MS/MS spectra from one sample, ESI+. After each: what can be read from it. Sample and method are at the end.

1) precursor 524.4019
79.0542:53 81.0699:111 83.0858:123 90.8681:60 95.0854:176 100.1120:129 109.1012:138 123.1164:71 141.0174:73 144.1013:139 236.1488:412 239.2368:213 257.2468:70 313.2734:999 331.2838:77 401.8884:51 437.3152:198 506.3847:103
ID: By mass alone: 123.1164 C9H15+, 109.1012 C8H13+, 100.1120 C6H14N+, 95.0854 C7H11+, 83.0858 C6H11+, 81.0699 C6H9+, 79.0542 C6H7+. Retention time: 5.3 min.

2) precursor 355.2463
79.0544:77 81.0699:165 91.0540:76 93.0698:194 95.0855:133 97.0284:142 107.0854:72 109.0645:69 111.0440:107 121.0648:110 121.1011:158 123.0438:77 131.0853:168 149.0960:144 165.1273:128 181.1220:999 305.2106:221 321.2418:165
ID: Likely formula C20H34O5 ([M+H]+, ion C20H35O5+). Estimated probability 0.80. Retention time: 5.4 min.
Peaks: 305.2106 C19H29O3+ (loss of CH6O2); 181.1220 C11H17O2+; 165.1273 C11H17O+; 149.0960 C10H13O+; 131.0853 C10H11+; 123.0438 C7H7O2+; 121.1011 C9H13+; 121.0648 C8H9O+; 111.0440 C6H7O2+; 109.0645 C7H9O+; 107.0854 C8H11+; 97.0284 C5H5O2+; 95.0855 C7H11+; 93.0698 C7H9+; 91.0540 C7H7+; 81.0699 C6H9+; 79.0544 C6H7+

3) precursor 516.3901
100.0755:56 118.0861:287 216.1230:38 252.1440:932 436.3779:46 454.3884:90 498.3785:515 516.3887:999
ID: [M+H]+ of C28H53NO7; a weak lead is LDGCC 18:1, CCCCCCCCC=CCCCCCCCC(=O)OCC(O)COC(OCC[N+](C)(C)C)C(=O)[O-] or something close to it. Estimated probability 0.70. Retention time: 5.4 min.
Peaks: 516.3887 precursor; 498.3785 C28H52NO6+ (loss of H2O); 454.3884 C27H52NO4+ (loss of CH2O3); 436.3779 C27H50NO3+ (loss of CH4O4); 252.1440 C10H22NO6+; 216.1230 C10H18NO4+; 118.0861 C5H12NO2+; 100.0755 C5H10NO+
Candidates for C28H53NO7 [M+H]+, with the chance of each: LDGCC 18:1, CCCCCCCCC=CCCCCCCCC(=O)OCC(O)COC(OCC[N+](C)(C)C)C(=O)[O-]: 0.28; something else: 0.72

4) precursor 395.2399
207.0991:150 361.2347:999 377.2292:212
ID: Formula candidates: C20H36NaO6+ (89% of fragment height). Top candidate: [M+Na]+ of C20H36O6. Under C20H36NaO6+: assigned ions: 377.2292 C20H34NaO5+, 207.0991 C10H16NaO3+. Mass differences fit H2O to 377.2292. Retention time: 5.4 min.

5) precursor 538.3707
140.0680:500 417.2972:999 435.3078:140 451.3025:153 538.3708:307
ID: Best ion formula, uncertain: C28H53NNaO7+. This scan alone may not settle the call. Estimated probability 0.75. Retention time: 5.4 min.
Peaks: 538.3708 precursor; 451.3025 C24H44NaO6+ (loss of C4H9NO); 435.3078 C24H44NaO5+; 417.2972 C24H42NaO4+; 140.0680 C5H11NNaO2+

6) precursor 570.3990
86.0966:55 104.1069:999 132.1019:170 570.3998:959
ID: By mass alone: 132.1019 C6H14NO2+, 104.1069 C5H14NO+, 86.0966 C5H12N+. Often a marker: 104.1069 (choline); isomers are possible. Retention time: 5.4 min.

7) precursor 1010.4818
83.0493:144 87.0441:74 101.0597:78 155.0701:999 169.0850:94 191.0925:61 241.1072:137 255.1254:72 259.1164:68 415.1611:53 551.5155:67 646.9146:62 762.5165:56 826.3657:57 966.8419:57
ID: By mass alone: 101.0597 C5H9O2+, 87.0441 C4H7O2+, 83.0493 C5H7O+. Retention time: 5.4 min.

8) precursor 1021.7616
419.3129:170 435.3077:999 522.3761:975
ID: Best ion formula, uncertain: C56H106N2NaO12+. Estimated probability 0.66. Retention time: 5.4 min.

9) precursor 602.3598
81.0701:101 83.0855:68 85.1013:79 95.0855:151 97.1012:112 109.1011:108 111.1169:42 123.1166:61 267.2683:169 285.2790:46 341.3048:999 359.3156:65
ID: A weak lead: SQMG 18:0, C27H52O11S, [M+NH4]+. Estimated probability 0.61. Retention time: 5.4 min.
Peaks: 359.3156 C21H43O4+; 341.3048 C21H41O3+; 285.2790 C18H37O2+; 267.2683 C18H35O+; 123.1166 C9H15+; 111.1169 C8H15+; 109.1011 C8H13+; 97.1012 C7H13+; 95.0855 C7H11+; 85.1013 C6H13+; 83.0855 C6H11+; 81.0701 C6H9+

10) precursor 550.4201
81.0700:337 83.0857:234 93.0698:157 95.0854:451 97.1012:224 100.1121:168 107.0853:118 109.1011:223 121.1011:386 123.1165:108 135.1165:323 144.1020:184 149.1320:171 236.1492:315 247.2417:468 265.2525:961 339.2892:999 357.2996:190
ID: Formula candidates: C31H56N3O5+ (100% of fragment height). By mass alone: 149.1320 C11H17+, 144.1020 C7H14NO2+, 135.1165 C10H15+, 123.1165 C9H15+, 121.1011 C9H13+, 109.1011 C8H13+, 107.0853 C8H11+, 100.1121 C6H14N+, 97.1012 C7H13+, 95.0854 C7H11+, 93.0698 C7H9+, 83.0857 C6H11+, 81.0700 C6H9+. Retention time: 5.5 min.

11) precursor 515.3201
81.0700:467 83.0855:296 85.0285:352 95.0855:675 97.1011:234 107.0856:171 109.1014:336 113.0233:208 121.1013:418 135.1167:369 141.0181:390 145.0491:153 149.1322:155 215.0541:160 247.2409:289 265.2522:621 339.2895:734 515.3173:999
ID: Formula candidates: C27H47O9+ (100% of fragment height). Top candidate: [M+H]+ of C27H46O9. Under C27H47O9+: assigned ions: 339.2895 C21H39O3+, 265.2522 C18H33O+, 247.2409 C18H31+, 215.0541 C9H11O6+, 149.1322 C11H17+, 145.0491 C6H9O4+, 141.0181 C6H5O4+, 135.1167 C10H15+, 121.1013 C9H13+, 113.0233 C5H5O3+, 109.1014 C8H13+, 107.0856 C8H11+, 97.1011 C7H13+, 95.0855 C7H11+, 85.0285 C4H5O2+, 83.0855 C6H11+, 81.0700 C6H9+. Mass differences fit C6H8O6 to 339.2895. Retention time: 5.5 min.

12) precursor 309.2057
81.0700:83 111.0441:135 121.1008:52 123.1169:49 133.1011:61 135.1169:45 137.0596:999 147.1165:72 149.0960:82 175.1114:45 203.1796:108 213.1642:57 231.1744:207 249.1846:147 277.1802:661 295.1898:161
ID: Likely formula C18H28O4 ([M+H]+, ion C18H29O4+). Estimated probability 0.79. Retention time: 5.5 min.
Peaks: 295.1898 C17H27O4+ (loss of CH2); 277.1802 C17H25O3+ (loss of CH4O); 249.1846 C16H25O2+ (loss of C2H4O2); 231.1744 C16H23O+ (loss of C2H6O3); 213.1642 C16H21+ (loss of C2H8O4); 203.1796 C15H23+; 175.1114 C12H15O+; 149.0960 C10H13O+; 147.1165 C11H15+; 137.0596 C8H9O2+; 135.1169 C10H15+; 133.1011 C10H13+; 123.1169 C9H15+; 121.1008 C9H13+; 111.0441 C6H7O2+; 81.0700 C6H9+

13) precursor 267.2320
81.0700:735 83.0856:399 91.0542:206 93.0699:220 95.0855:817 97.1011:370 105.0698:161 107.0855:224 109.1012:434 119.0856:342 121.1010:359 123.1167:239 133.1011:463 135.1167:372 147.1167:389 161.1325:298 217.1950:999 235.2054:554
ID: Ion formula C17H31O2+; adduct and structure open. Estimated probability 1.00. Retention time: 5.6 min.
Peaks: 235.2054 C16H27O+ (loss of CH4O); 217.1950 C16H25+ (loss of CH6O2); 135.1167 C10H15+; 133.1011 C10H13+; 123.1167 C9H15+; 121.1010 C9H13+; 119.0856 C9H11+; 109.1012 C8H13+; 107.0855 C8H11+; 105.0698 C8H9+; 97.1011 C7H13+; 95.0855 C7H11+; 93.0699 C7H9+; 91.0542 C7H7+; 83.0856 C6H11+; 81.0700 C6H9+

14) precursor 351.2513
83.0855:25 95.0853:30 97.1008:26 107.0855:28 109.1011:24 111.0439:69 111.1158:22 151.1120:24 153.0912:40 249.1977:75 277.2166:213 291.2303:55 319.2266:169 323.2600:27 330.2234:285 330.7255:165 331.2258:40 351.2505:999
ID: Mass differences fit C2H4O2 to 291.2303. By mass alone: 151.1120 C10H15O+, 109.1011 C8H13+, 107.0855 C8H11+, 97.1008 C7H13+, 95.0853 C7H11+, 83.0855 C6H11+. Retention time: 5.6 min.

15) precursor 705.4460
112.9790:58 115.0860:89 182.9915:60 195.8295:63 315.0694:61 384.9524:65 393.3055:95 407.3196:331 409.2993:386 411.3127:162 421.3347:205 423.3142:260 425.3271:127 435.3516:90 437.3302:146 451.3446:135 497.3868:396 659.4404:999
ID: Mass differences fit CH2O2 to 659.4404. By mass alone: 115.0860 C5H11N2O+. Retention time: 5.7 min.

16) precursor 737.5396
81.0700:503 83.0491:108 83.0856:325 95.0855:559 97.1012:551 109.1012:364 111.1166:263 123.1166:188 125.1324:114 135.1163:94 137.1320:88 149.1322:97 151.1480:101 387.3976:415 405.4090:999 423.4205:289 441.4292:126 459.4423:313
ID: Formula candidates: C39H77O12+ (100% of fragment height). Top candidate: [M+H]+ of C39H76O12. Under C39H77O12+: peaks explained: 459.4423 C28H59O4+, 441.4292 C28H57O3+, 423.4205 C28H55O2+, 405.4090 C28H53O+, 387.3976 C28H51+, 151.1480 C11H19+, 149.1322 C11H17+, 137.1320 C10H17+, 135.1163 C10H15+, 125.1324 C9H17+, 123.1166 C9H15+, 111.1166 C8H15+, 109.1012 C8H13+, 97.1012 C7H13+, 95.0855 C7H11+, 83.0856 C6H11+, 83.0491 C5H7O+, 81.0700 C6H9+. Retention time: 5.7 min.

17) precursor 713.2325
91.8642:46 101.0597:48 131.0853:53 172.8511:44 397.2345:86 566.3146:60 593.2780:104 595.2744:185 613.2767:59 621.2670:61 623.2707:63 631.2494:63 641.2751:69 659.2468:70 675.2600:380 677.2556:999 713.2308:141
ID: Mass differences fit HCl to 677.2556. By mass alone: 131.0853 C10H11+. Retention time: 5.7 min.

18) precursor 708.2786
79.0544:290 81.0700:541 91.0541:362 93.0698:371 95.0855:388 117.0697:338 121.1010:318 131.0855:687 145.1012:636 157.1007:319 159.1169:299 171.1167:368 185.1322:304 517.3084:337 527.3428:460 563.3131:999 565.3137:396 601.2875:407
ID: By mass alone: 171.1167 C13H15+, 159.1169 C12H15+, 157.1007 C12H13+, 145.1012 C11H13+, 131.0855 C10H11+, 121.1010 C9H13+, 117.0697 C9H9+, 95.0855 C7H11+, 93.0698 C7H9+, 91.0541 C7H7+, 81.0700 C6H9+, 79.0544 C6H7+. Often a marker: 91.0541 (benzyl or tropylium); isomers are possible. Retention time: 5.8 min.

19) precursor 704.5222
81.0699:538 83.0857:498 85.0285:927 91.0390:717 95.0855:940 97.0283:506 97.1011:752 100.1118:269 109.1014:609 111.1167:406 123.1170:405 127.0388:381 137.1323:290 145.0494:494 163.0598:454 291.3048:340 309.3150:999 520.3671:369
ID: Best ion formula, uncertain: C38H75NO8P+. Class: Glycerophospholipids. Estimated probability 0.58. Retention time: 5.9 min.
Peaks: 309.3150 C21H41O+; 291.3048 C21H39+; 163.0598 C6H11O5+; 145.0494 C6H9O4+; 137.1323 C10H17+; 127.0388 C6H7O3+; 123.1170 C9H15+; 111.1167 C8H15+; 109.1014 C8H13+; 100.1118 C6H14N+; 97.1011 C7H13+; 97.0283 C5H5O2+; 95.0855 C7H11+; 91.0390 C3H7O3+; 85.0285 C4H5O2+; 83.0857 C6H11+; 81.0699 C6H9+

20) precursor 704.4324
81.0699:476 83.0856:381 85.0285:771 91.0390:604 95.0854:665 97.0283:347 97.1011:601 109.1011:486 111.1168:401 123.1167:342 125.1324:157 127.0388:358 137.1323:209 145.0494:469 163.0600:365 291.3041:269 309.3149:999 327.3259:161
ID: Formula candidates: C46H58NO5+ (100% of fragment height). By mass alone: 137.1323 C10H17+, 125.1324 C9H17+, 123.1167 C9H15+, 111.1168 C8H15+, 109.1011 C8H13+, 97.1011 C7H13+, 97.0283 C5H5O2+, 95.0854 C7H11+, 91.0390 C3H7O3+, 85.0285 C4H5O2+, 83.0856 C6H11+, 81.0699 C6H9+. Retention time: 5.9 min.

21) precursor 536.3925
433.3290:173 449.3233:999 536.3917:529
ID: Best ion formula, uncertain: C29H55NNaO6+. This scan alone may not settle the call. Estimated probability 0.71. Retention time: 6.0 min.
Peaks: 536.3917 precursor; 449.3233 C25H46NaO5+ (loss of C4H9NO)

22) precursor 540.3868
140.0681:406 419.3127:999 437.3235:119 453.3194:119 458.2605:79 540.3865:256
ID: Formula candidates: C28H55NNaO7+ (81% of fragment height). Retention time: 6.0 min.

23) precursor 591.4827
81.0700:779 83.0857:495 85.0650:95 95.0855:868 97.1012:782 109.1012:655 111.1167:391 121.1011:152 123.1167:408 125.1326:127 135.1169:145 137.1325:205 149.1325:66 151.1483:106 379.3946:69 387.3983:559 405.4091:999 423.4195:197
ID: Likely formula C33H66O8 ([M+H]+, ion C33H67O8+). Class: Fatty Acyls. Estimated probability 0.98. Retention time: 6.2 min.
Peaks: 423.4195 C28H55O2+; 379.3946 C26H51O+; 151.1483 C11H19+; 149.1325 C11H17+; 137.1325 C10H17+; 135.1169 C10H15+; 125.1326 C9H17+; 123.1167 C9H15+; 121.1011 C9H13+; 111.1167 C8H15+; 109.1012 C8H13+; 97.1012 C7H13+; 95.0855 C7H11+; 85.0650 C5H9O+; 83.0857 C6H11+; 81.0700 C6H9+
Candidates for C33H66O8 [M+H]+, with the chance of each: CC(O)CC(O)CCCCCCCCCCCCCCCCCCCCCC(O)CCOC1OCC(O)C(O)C1O (in silico): 0.13; something else: 0.87

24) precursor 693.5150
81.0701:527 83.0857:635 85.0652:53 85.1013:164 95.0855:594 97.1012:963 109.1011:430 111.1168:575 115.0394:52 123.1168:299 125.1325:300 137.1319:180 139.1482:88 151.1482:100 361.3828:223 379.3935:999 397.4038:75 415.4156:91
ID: Best ion formula, uncertain: C37H73O11+. Estimated probability 0.51. Retention time: 6.2 min.
Peaks: 415.4156 C26H55O3+; 397.4038 C26H53O2+; 379.3935 C26H51O+; 361.3828 C26H49+; 151.1482 C11H19+; 139.1482 C10H19+; 137.1319 C10H17+; 125.1325 C9H17+; 123.1168 C9H15+; 115.0394 C5H7O3+; 111.1168 C8H15+; 109.1011 C8H13+; 97.1012 C7H13+; 95.0855 C7H11+; 85.1013 C6H13+; 85.0652 C5H9O+; 83.0857 C6H11+; 81.0701 C6H9+

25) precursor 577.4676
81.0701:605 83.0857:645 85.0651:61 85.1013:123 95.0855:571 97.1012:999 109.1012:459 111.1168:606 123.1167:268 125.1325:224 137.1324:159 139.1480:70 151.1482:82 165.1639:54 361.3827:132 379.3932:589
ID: Likely CC(O)CCCCCCCCCCCCCCCCCCCCCC(O)CCOC1OC(CO)C(O)C(O)C1O or a close isomer (C32H64O8, [M+H]+). Class: Fatty Acyls. Estimated probability 0.77. Retention time: 6.2 min.
Peaks: 379.3932 C26H51O+; 165.1639 C12H21+; 151.1482 C11H19+; 139.1480 C10H19+; 137.1324 C10H17+; 125.1325 C9H17+; 123.1167 C9H15+; 111.1168 C8H15+; 109.1012 C8H13+; 97.1012 C7H13+; 95.0855 C7H11+; 85.1013 C6H13+; 85.0651 C5H9O+; 83.0857 C6H11+; 81.0701 C6H9+
Candidates for C32H64O8 [M+H]+, with the chance of each: CC(O)CCCCCCCCCCCCCCCCCCCCCC(O)CCOC1OC(CO)C(O)C(O)C1O: 0.77; something else: 0.23

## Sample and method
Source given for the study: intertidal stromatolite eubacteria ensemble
Acquired on: Q Exactive
Preparation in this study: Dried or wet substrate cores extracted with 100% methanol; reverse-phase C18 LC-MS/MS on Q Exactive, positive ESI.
Material: stromatolite substrate core
Core depth: top
Method: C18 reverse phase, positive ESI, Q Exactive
Extract: methanol (100%)
Project: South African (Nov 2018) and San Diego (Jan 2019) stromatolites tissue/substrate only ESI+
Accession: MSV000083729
